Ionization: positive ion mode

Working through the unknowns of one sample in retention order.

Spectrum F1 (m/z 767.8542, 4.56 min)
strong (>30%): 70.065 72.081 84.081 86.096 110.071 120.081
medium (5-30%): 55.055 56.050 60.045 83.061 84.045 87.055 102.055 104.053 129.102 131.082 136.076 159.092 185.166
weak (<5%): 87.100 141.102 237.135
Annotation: Fragments with one fitting formula: 159.092 C10H11N2+, 136.076 C8H10NO+, 131.082 C5H11N2O2+, 129.102 C6H13N2O+, 120.081 C8H10N+, 110.071 C5H8N3+, 102.055 C4H8NO2+, 87.055 C3H7N2O+, 86.096 C5H12N+, 84.081 C5H10N+, 84.045 C4H6NO+, 83.061 C4H7N2+, 72.081 C4H10N+, 70.065 C4H8N+, 60.045 C2H6NO+, 56.050 C3H6N+, 55.055 C4H7+. Often a marker: 120.081 (phenylalanine immonium), 110.071 (histidine immonium), 86.096 (leucine or isoleucine immonium); isomers are possible. No confident formula. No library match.

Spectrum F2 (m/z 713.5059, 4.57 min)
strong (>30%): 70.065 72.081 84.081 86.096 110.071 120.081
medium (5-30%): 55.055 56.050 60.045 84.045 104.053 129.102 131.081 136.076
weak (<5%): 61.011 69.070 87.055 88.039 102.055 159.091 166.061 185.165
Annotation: Ranked ion formulas (unconfirmed): C37H69N4O9+ (94% of fragment height). If C37H69N4O9+: assigned ions: 185.165 C10H21N2O+, 166.061 C7H8N3O2+, 136.076 C8H10NO+, 131.081 C5H11N2O2+, 129.102 C6H13N2O+, 120.081 C8H10N+, 110.071 C5H8N3+, 102.055 C4H8NO2+, 88.039 C3H6NO2+, 86.096 C5H12N+, 84.081 C5H10N+, 84.045 C4H6NO+, 72.081 C4H10N+, 70.065 C4H8N+, 69.070 C5H9+, 60.045 C2H6NO+, 56.050 C3H6N+, 55.055 C4H7+. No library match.

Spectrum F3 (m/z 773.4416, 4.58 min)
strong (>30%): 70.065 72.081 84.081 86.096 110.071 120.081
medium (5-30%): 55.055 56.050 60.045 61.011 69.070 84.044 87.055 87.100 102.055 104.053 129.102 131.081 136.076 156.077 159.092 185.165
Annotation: Fragments with one fitting formula: 159.092 C10H11N2+, 156.077 C6H10N3O2+, 136.076 C8H10NO+, 131.081 C5H11N2O2+, 129.102 C6H13N2O+, 120.081 C8H10N+, 110.071 C5H8N3+, 102.055 C4H8NO2+, 87.055 C3H7N2O+, 86.096 C5H12N+, 84.081 C5H10N+, 84.044 C4H6NO+, 72.081 C4H10N+, 70.065 C4H8N+, 69.070 C5H9+, 60.045 C2H6NO+, 56.050 C3H6N+, 55.055 C4H7+. Often a marker: 136.076 (tyrosine immonium), 120.081 (phenylalanine immonium), 110.071 (histidine immonium); isomers are possible. No confident formula. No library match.
